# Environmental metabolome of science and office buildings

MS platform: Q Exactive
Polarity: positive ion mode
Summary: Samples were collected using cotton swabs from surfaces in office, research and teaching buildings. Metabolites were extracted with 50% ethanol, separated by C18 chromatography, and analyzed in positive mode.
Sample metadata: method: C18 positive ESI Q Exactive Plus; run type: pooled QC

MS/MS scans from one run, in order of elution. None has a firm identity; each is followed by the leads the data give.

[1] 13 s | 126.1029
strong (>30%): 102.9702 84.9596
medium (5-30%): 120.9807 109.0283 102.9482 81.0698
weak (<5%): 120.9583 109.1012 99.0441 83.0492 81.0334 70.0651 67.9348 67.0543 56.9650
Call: Low-mass fragments fit 81.0698 C6H9+.

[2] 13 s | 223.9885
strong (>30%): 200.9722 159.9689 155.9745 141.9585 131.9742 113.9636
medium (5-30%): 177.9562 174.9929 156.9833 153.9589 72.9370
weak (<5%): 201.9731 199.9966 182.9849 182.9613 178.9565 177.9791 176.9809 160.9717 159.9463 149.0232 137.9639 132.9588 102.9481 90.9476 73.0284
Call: Likely inorganic or metal-containing ion.

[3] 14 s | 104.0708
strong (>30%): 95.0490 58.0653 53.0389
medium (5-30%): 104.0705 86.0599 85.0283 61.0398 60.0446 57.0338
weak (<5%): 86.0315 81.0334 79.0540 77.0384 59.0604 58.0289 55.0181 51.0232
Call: Best ion formula, uncertain: C4H10NO2+. Possibly formed in the source. Much of the strong signal is not assigned to this ion.

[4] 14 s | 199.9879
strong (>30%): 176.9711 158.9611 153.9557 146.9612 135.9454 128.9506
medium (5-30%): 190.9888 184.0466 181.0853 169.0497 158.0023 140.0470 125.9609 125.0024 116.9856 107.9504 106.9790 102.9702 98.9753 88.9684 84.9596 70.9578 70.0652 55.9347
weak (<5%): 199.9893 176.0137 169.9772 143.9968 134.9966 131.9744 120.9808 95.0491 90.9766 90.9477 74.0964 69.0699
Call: Likely inorganic or metal-containing ion.

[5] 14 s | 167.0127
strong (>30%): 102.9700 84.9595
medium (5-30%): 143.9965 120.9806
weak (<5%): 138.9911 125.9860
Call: Likely inorganic or metal-containing ion.

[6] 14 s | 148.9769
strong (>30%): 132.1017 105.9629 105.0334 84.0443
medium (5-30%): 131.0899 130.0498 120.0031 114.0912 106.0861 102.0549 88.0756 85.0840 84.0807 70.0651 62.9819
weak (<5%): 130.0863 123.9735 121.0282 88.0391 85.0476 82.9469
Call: Unassigned.

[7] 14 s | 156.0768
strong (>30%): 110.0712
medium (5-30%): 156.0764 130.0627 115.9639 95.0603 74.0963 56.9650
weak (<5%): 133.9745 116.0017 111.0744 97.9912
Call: Likely histidine, NC(Cc1c[nH]cn1)C(=O)O (C6H9N3O2, [M+H]+). A better scan would help confirm this.
Structure candidates for C6H9N3O2 [M+H]+, most likely first: histidine, NC(Cc1c[nH]cn1)C(=O)O: 0.84; not listed: 0.16
Peak formulas, by exact mass: 156.0764 C6H10N3O2+ precursor; 110.0712 C5H8N3+ histidine immonium; 95.0603 C5H7N2+

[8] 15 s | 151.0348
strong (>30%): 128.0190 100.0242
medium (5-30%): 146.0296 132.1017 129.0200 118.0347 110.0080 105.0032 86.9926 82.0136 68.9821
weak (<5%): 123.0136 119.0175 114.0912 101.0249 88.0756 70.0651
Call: Reads as magnesium adduct ion (MgC5H7N2O2+).

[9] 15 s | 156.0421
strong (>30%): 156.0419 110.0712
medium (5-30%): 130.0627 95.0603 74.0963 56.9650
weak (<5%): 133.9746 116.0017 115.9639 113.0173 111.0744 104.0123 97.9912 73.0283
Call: Best ion formula, uncertain: C5H11KNO2+. Another ion of the same compound would help confirm this.

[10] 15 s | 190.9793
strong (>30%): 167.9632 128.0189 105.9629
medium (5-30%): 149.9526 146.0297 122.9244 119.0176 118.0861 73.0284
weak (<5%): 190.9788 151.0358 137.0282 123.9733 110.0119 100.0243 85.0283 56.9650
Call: Likely inorganic or metal-containing ion. A better scan would help confirm this.

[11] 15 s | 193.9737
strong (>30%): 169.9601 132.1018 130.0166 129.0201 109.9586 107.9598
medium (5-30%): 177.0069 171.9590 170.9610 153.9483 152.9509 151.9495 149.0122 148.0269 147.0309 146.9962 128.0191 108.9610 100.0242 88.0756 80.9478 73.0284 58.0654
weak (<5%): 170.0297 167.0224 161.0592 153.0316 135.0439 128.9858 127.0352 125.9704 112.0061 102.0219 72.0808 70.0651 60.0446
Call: No confident match or formula.

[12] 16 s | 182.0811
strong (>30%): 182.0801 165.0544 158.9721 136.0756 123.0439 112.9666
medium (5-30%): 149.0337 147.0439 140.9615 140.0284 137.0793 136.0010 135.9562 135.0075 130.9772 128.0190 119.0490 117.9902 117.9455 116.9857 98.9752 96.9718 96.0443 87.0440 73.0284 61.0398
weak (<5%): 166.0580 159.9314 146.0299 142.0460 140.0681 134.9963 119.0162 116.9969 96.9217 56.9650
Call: Tentatively Tyrosine, NC(Cc1ccc(O)cc1)C(=O)O (C9H11NO3, [M+H]+).
Structure candidates for C9H11NO3 [M+H]+, most likely first: Tyrosine, NC(Cc1ccc(O)cc1)C(=O)O: 0.65; not listed: 0.35
Peak formulas, by exact mass: 182.0801 C9H12NO3+ precursor; 165.0544 C9H9O3+; 147.0439 C9H7O2+; 136.0756 C8H10NO+; 123.0439 C7H7O2+; 119.0490 C8H7O+; 96.0443 C5H6NO+; 87.0440 C4H7O2+; 73.0284 C3H5O2+

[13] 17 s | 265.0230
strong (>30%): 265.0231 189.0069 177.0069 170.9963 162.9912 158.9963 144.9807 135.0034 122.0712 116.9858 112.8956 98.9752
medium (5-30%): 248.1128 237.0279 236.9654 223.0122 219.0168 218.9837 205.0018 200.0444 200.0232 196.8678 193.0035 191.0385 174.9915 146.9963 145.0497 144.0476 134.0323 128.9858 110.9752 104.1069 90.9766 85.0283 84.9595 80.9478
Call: Reads as calcium adduct ion (CaC7H13O8+). A better scan would help confirm this.

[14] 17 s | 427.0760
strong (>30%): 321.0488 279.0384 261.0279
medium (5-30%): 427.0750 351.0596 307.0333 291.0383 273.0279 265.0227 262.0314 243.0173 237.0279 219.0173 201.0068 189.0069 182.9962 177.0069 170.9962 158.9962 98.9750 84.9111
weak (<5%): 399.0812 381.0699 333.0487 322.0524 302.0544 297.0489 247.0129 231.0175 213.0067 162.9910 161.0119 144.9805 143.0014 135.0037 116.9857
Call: Neutral losses: C6H10O5 to 265.0227. Ranked ion formulas (unconfirmed): C16H21NaO10P+ (94% of fragment height); C11H25O13P2+ (94% of fragment height); C12H19N4O11S+ (93% of fragment height).

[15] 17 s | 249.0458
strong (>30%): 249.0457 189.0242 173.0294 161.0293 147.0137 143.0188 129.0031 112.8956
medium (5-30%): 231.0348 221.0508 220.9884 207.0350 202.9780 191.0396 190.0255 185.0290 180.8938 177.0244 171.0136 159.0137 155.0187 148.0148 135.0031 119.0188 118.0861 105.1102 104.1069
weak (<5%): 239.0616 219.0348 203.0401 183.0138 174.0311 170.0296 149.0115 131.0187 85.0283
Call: Neutral losses: CO to 221.0508, C2H2O to 207.0350, C2H4O2 to 189.0242.

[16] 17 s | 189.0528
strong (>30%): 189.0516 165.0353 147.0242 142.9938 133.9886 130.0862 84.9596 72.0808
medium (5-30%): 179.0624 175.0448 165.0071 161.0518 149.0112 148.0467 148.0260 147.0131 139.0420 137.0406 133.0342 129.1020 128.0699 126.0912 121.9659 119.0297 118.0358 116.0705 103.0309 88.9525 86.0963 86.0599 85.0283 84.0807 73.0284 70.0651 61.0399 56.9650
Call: Low-mass fragments fit 126.0912 C7H12NO+, 86.0599 C4H8NO+, 85.0283 C4H5O2+, 84.0807 C5H10N+, 73.0284 C3H5O2+, 72.0808 C4H10N+, 70.0651 C4H8N+. Possible markers: 84.0807 (lysine or pipecolate immonium), 70.0651 (proline immonium).
